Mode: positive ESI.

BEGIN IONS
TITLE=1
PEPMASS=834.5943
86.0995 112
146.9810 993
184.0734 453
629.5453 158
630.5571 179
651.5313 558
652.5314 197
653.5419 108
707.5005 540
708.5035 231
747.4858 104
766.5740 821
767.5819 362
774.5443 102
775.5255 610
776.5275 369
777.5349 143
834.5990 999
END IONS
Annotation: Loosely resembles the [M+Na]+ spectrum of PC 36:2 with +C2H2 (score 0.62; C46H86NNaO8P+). Retention 583 s.

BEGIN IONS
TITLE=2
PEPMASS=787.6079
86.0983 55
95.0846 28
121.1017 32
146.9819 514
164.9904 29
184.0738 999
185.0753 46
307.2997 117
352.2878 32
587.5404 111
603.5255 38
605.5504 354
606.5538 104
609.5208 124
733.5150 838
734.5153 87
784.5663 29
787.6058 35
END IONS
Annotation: Ion formula probably C44H85NO8P+. The selected precursor is its M+1 isotope peak. (p = 0.72). Retention 600 s.

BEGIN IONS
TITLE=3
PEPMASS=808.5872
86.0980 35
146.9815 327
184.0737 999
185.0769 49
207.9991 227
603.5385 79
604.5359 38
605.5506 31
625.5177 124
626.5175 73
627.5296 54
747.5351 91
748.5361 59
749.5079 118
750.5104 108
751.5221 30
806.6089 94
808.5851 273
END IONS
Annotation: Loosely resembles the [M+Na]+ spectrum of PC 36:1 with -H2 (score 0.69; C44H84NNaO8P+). Retention 607 s.

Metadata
Acquired on: maXis
Method: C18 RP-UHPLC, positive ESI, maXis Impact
Run type: blank
Data set: Sytem wide MS class 2018 Food group 1 meat
MassIVE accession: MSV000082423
